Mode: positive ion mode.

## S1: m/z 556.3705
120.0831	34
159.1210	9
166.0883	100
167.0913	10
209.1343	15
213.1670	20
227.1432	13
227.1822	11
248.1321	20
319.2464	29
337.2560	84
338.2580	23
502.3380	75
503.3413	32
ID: Likely Phe-CA, CC(CCC(=O)NC(Cc1ccccc1)C(=O)O)C1CCC2C3C(O)CC4CC(O)CCC4(C)C3CC(O)C12C (C33H49NO6, [M+H]+). Likely class: Steroids and steroid derivatives. tR 5.6 min.
Peak assignments: 502.3380 = C33H44NO3+ (3 H2O lost); 337.2560 = C24H33O+; 319.2464 = C24H31+; 227.1822 = C17H23+; 227.1432 = C16H19O+; 209.1343 = C16H17+; 166.0883 = C9H12NO2+ (*NC(Cc1ccccc1)C(=O)O)
Candidates for C33H49NO6 [M+H]+, with the chance of each: Phe-CA, CC(CCC(=O)NC(Cc1ccccc1)C(=O)O)C1CCC2C3C(O)CC4CC(O)CCC4(C)C3CC(O)C12C 79%; other 21%

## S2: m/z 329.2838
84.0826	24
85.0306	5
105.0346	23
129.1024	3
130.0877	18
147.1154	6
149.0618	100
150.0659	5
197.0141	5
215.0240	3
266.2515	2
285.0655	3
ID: Best ion formula, uncertain: C18H37N2O3+. This scan alone may not settle the call. tR 5.2 min.
Peak assignments: 149.0618 = C9H9O2+; 130.0877 = C6H12NO2+; 105.0346 = C7H5O+; 84.0826 = C5H10N+

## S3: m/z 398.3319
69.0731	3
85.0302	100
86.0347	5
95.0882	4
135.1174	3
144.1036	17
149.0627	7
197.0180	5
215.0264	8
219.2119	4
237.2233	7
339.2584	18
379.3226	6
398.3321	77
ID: Best ion formula, uncertain: C23H44NO4+. Likely class: Fatty Acyls. This scan alone may not settle the call. tR 6.7 min.
Peak assignments: 398.3321 = C23H44NO4+ (precursor); 237.2233 = C16H29O+; 219.2119 = C16H27+; 144.1036 = C7H14NO2+; 85.0302 = C4H5O2+

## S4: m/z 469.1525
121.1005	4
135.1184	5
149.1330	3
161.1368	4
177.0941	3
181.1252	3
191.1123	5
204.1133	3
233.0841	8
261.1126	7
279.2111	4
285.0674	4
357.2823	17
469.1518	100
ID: Best ion formula, uncertain: C23H26NaO9+. This scan alone may not settle the call. tR 5.2 min.

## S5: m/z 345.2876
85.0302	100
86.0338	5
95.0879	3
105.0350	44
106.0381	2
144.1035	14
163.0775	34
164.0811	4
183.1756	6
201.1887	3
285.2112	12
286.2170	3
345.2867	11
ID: Formula candidates: C17H37N4O3+, score 0.20. Low-mass fragments fit 85.0302 C4H5O2+. tR 5.7 min.

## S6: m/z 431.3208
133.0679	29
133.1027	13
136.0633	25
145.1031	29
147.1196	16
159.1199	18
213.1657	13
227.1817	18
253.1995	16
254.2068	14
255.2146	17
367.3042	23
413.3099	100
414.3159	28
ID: Likely CC(CCCC(CO)C(=O)O)C1CCC2C3C(O)CC4CC(O)CCC4(C)C3CC(O)C12C or a close isomer (C27H46O6, [M+H-2H2O]+). Likely class: Steroids and steroid derivatives. tR 5.5 min.
Peak assignments: 413.3099 = C27H41O3+ (H2O lost); 367.3042 = C26H39O+ (CH2O2 + H2O lost); 227.1817 = C17H23+; 213.1657 = C16H21+; 145.1031 = C11H13+; 133.1027 = C10H13+
Candidates for C27H46O6 [M+H-2H2O]+, with the chance of each: CC(CCCC(CO)C(=O)O)C1CCC2C3C(O)CC4CC(O)CCC4(C)C3CC(O)C12C 31%; CC(CCC(O)C(C)C(=O)O)C1CCC2C3C(O)CC4CC(O)CCC4(C)C3CC(O)C12C 7%; CC(CC(O)CC(C)C1CCC2C3C(O)CC4CC(O)CCC4(C)C3CC(O)C12C)C(=O)O 4%; other 58%

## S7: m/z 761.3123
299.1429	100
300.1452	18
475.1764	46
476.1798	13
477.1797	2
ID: Tentatively Bilirubin glucuronide, C=CC1=C(C)C(=Cc2[nH]c(Cc3[nH]c(C=C4NC(=O)C(C)=C4C=C)c(C)c3CCC(=O)O)c(CCC(=O)OC3OC(C(=O)O)C(O)C(O)C3O)c2C)NC1=O or a related isomer (C39H44N4O12, [M+H]+). Likely class: Tetrapyrroles and derivatives. tR 5.5 min.
Candidates for C39H44N4O12 [M+H]+, with the chance of each: Bilirubin glucuronide, C=CC1=C(C)C(=Cc2[nH]c(Cc3[nH]c(C=C4NC(=O)C(C)=C4C=C)c(C)c3CCC(=O)O)c(CCC(=O)OC3OC(C(=O)O)C(O)C(O)C3O)c2C)NC1=O 23%; mono(glucosyluronic acid)bilirubin, C=CC1=C(C)C(=Cc2[nH]c(Cc3[nH]c(C=C4NC(=O)C(C)=C4C=C)c(C)c3CCC(=O)OC3OC(C(=O)O)C(O)C(O)C3O)c(CCC(=O)O)c2C)NC1=O 21%; C=CC1=C(C)C(=Cc2[nH]c(Cc3[nH]c(C=C4NC(=O)C(C)=C4C=C)c(C)c3CCC(=O)O)c(CCC(=O)OC3C(O)C(O)OC(C(=O)O)C3O)c2C)NC1=O 3%; C=CC1=C(C)C(=Cc2[nH]c(Cc3[nH]c(C=C4NC(=O)C(C)=C4C=C)c(C)c3CCC(=O)O)c(CCC(=O)OC3C(O)OC(C(=O)O)C(O)C3O)c2C)NC1=O 3%; other 50%

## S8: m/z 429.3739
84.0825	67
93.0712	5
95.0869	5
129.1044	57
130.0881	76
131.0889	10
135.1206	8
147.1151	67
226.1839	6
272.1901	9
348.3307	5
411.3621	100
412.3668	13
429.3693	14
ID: Tentatively 6-amino-2-(12-hydroxyoctadecanoylamino)hexanoic acid, CCCCCCC(O)CCCCCCCCCCC(=O)NC(CCCCN)C(=O)O or a related isomer (C24H48N2O4, [M+H]+). Likely class: Carboxylic acids and derivatives. tR 5.6 min.
Peak assignments: 429.3693 = C24H49N2O4+ (precursor); 411.3621 = C24H47N2O3+ (H2O lost); 348.3307 = C23H42NO+ (CH7NO3 lost); 147.1151 = C6H15N2O2+; 130.0881 = C6H12NO2+; 129.1044 = C6H13N2O+; 95.0869 = C7H11+; 93.0712 = C7H9+; 84.0825 = C5H10N+
Candidates for C24H48N2O4 [M+H]+, with the chance of each: 6-amino-2-(12-hydroxyoctadecanoylamino)hexanoic acid, CCCCCCC(O)CCCCCCCCCCC(=O)NC(CCCCN)C(=O)O 26%; CCCCCCC(O)CCCCCCCCCCC(=O)NCCCCC(N)C(=O)O (in silico) 3%; other 71%

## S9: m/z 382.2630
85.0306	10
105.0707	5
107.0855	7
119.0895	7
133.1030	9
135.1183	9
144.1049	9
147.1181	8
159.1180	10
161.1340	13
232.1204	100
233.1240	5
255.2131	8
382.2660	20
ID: Best ion formula, uncertain: C21H36NO5+. This scan alone may not settle the call. tR 5.0 min.
Peak assignments: 255.2131 = C19H27+; 232.1204 = C10H18NO5+; 161.1340 = C12H17+; 159.1180 = C12H15+; 147.1181 = C11H15+; 135.1183 = C10H15+; 133.1030 = C10H13+; 107.0855 = C8H11+; 105.0707 = C8H9+

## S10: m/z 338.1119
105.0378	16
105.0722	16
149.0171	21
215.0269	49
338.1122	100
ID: Best ion formula, uncertain: C18H18NaO5+. What was isolated is the M+1 isotope of that ion. tR 5.4 min.

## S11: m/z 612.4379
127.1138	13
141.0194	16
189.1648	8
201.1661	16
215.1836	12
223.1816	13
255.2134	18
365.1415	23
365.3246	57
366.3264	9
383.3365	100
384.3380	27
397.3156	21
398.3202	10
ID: Low-mass fragments fit 127.1138 C8H15O+. tR 5.3 min.

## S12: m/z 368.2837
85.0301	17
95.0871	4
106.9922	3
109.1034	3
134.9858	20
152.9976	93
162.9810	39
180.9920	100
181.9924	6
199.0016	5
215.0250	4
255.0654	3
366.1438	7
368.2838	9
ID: Best ion formula, uncertain: C21H38NO4+. Much of the strong signal is not assigned to this ion. tR 5.8 min.

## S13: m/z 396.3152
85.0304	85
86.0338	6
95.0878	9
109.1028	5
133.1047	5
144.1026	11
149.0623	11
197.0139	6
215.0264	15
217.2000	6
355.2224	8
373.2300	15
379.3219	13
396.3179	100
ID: Low-mass fragments fit 109.1028 C8H13+. tR 6.2 min.

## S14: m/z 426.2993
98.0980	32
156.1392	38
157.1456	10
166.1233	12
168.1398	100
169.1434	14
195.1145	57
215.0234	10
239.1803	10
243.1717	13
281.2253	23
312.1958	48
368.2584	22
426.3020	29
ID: Formula candidates: C22H40N3O5+, score 0.10. Low-mass fragments fit 98.0980 C6H12N+. tR 5.0 min.

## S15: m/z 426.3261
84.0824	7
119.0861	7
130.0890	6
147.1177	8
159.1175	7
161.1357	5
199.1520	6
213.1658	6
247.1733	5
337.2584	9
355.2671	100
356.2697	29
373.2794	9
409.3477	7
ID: Likely cholic acid, CC(CCC(=O)O)C1CCC2C3C(O)CC4CC(O)CCC4(C)C3CC(O)C12C or a close isomer (C24H40O5, [M+NH4]+). Likely class: Steroids and steroid derivatives. This scan alone may not settle the call. tR 5.3 min.
Peak assignments: 355.2671 = C24H35O2+ (H9NO3 lost); 213.1658 = C16H21+; 159.1175 = C12H15+; 147.1177 = C11H15+; 119.0861 = C9H11+
Candidates for C24H40O5 [M+NH4]+, with the chance of each: Muricholic acid, CC(CCC(=O)O)C1CCC2C3C(O)C(O)C4CC(O)CCC4(C)C3CCC12C 23%; cholic acid, CC(CCC(=O)O)C1CCC2C3C(O)CC4CC(O)CCC4(C)C3CC(O)C12C 8%; CC(CCC(=O)O)C1CC2C3C(O)CC4CC(O)CCC4(C)C3CC(O)C2(C)C1 3%; 1beta,3alpha,7alpha-Trihydroxy-5beta-cholan-24-oic Acid, CC(CCC(=O)O)C1CCC2C3C(O)CC4CC(O)CC(O)C4(C)C3CCC12C 3%; other 63%

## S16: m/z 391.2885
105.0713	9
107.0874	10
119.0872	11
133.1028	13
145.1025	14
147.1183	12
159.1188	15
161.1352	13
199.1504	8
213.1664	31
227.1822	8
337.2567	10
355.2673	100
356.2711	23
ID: Best ion formula, uncertain: C24H39O4+. This scan alone may not settle the call. tR 5.2 min.
Peak assignments: 355.2673 = C24H35O2+ (2 H2O lost); 337.2567 = C24H33O+ (3 H2O lost); 227.1822 = C17H23+; 213.1664 = C16H21+; 199.1504 = C15H19+; 159.1188 = C12H15+; 147.1183 = C11H15+; 145.1025 = C11H13+; 133.1028 = C10H13+; 119.0872 = C9H11+; 107.0874 = C8H11+; 105.0713 = C8H9+
Candidates, with the chance of each: CC(CCC(=O)O)C1CCC2C3CC(=O)C4CC(O)CCC4(C)C3CCC12C as [M+H]+ 11%; 3beta,7beta-Dihydroxychol-5-en-24-oic Acid, CC(CCC(=O)O)C1CCC2C3C(O)C=C4CC(O)CCC4(C)C3CCC12C as [M+H]+ 4%; Muricholic acid, CC(CCC(=O)O)C1CCC2C3C(O)C(O)C4CC(O)CCC4(C)C3CCC12C as [M+H-H2O]+ 3%; 12alpha-hydroxy-3-oxo-5beta-cholan-24-oate, CC(CCC(=O)O)C1CCC2C3CCC4CC(=O)CCC4(C)C3CC(O)C12C as [M+H]+ 3%; other 79%

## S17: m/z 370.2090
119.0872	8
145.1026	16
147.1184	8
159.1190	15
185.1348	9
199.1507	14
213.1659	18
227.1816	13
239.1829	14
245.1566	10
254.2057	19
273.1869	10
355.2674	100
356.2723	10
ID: Best ion formula, uncertain: C19H32NO4S+. This scan alone may not settle the call. tR 5.2 min.
Peak assignments: 273.1869 = C18H25O2+ (CH7NO2S lost); 227.1816 = C17H23+; 213.1659 = C16H21+; 199.1507 = C15H19+; 185.1348 = C14H17+; 159.1190 = C12H15+; 147.1184 = C11H15+; 145.1026 = C11H13+; 119.0872 = C9H11+

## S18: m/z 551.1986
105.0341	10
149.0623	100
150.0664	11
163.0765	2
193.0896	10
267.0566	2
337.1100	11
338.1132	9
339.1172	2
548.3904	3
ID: Best ion formula, uncertain: C30H31O10+. This scan alone may not settle the call. Much of the strong signal is not assigned to this ion. tR 6.7 min.

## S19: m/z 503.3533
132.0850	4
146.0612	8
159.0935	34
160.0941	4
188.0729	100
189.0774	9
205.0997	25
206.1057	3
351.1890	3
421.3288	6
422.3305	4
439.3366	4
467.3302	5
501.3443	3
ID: Formula candidates: C26H51N2O5S+, score 0.45. tR 5.8 min.

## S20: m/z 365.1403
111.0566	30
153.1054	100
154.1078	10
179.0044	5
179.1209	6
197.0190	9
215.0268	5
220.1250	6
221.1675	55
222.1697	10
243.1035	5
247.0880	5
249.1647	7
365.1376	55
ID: Best ion formula, uncertain: C20H22NaO5+. This scan alone may not settle the call. Much of the strong signal is not assigned to this ion. tR 5.2 min.

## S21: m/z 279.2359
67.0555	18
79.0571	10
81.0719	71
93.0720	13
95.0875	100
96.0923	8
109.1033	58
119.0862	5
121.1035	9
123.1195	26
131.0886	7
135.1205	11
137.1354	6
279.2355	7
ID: Low-mass fragments fit 67.0555 C5H7+. tR 6.4 min.

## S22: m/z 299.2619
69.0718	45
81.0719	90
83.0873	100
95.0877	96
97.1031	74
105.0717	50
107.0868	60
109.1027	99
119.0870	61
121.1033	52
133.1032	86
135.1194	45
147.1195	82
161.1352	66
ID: Best ion formula, uncertain: C18H35O3+. This scan alone may not settle the call. tR 5.7 min.
Peak assignments: 133.1032 = C10H13+; 121.1033 = C9H13+; 119.0870 = C9H11+; 109.1027 = C8H13+; 107.0868 = C8H11+; 105.0717 = C8H9+; 97.1031 = C7H13+; 83.0873 = C6H11+

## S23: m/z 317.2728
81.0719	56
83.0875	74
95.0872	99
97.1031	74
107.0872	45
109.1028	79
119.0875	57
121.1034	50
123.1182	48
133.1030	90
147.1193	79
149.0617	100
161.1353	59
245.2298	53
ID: Composition C18H37O4+; not identified further. Much of the strong signal is not assigned to this ion. tR 5.6 min.

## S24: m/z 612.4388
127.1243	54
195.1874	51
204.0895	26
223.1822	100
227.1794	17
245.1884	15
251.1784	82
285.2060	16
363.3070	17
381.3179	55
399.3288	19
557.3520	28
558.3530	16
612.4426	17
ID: Low-mass fragments fit 127.1243 C7H15N2+. tR 5.0 min.

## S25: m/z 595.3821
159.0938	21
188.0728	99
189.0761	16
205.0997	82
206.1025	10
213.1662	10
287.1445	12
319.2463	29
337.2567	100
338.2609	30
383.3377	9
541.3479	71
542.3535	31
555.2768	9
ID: [M+H]+ of C35H50N2O6; best candidate, uncertain: Trp-CA, CC(CCC(=O)NC(Cc1c[nH]c2ccccc12)C(=O)O)C1CCC2C3C(O)CC4CC(O)CCC4(C)C3CC(O)C12C. Likely class: Steroids and steroid derivatives. tR 5.5 min.
Peak assignments: 541.3479 = C35H45N2O3+ (3 H2O lost); 337.2567 = C24H33O+; 319.2463 = C24H31+; 287.1445 = C21H19O+; 213.1662 = C16H21+; 205.0997 = C11H13N2O2+; 188.0728 = C11H10NO2+; 159.0938 = C10H11N2+
Candidates for C35H50N2O6 [M+H]+, with the chance of each: Trp-CA, CC(CCC(=O)NC(Cc1c[nH]c2ccccc12)C(=O)O)C1CCC2C3C(O)CC4CC(O)CCC4(C)C3CC(O)C12C 69%; other 31%

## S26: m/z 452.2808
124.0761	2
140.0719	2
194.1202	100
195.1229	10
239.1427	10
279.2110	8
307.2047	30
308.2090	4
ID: Formula candidates: C21H43NO7P+, score 0.35; C20H42N3O6S+, score 0.11. tR 5.4 min.

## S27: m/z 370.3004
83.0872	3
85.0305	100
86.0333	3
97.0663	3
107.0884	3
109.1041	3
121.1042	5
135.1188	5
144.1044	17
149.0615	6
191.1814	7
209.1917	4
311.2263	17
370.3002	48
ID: Losses from the precursor: C3H9N to 311.2263. Low-mass fragments fit 135.1188 C10H15+. tR 6.0 min.

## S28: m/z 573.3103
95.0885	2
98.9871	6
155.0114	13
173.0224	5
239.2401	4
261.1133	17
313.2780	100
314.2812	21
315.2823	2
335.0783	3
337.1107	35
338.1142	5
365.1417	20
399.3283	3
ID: Probably LPI 16:0, C25H49O12P, as [M+H]+. tR 6.4 min.
Peak assignments: 313.2780 = C19H37O3+; 173.0224 = C3H10O6P+; 155.0114 = C3H8O5P+

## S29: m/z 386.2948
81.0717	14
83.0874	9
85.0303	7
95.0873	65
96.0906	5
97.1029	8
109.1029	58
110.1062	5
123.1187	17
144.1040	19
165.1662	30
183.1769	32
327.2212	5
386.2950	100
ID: Likely formula C21H39NO5 ([M+H]+, ion C21H40NO5+). tR 5.5 min.
Peak assignments: 386.2950 = C21H40NO5+ (precursor); 327.2212 = C18H31O5+ (C3H9N lost); 183.1769 = C12H23O+; 144.1040 = C7H14NO2+; 123.1187 = C9H15+; 109.1029 = C8H13+; 97.1029 = C7H13+; 95.0873 = C7H11+; 83.0874 = C6H11+

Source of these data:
Organism: Homo sapiens
Instrument: maXis
Preparation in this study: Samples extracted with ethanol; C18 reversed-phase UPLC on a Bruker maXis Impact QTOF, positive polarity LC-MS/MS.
Clinical group: healthy late preterm infant
Method: C18 RP-UPLC maXis Impact positive mode
Material: feces
MassIVE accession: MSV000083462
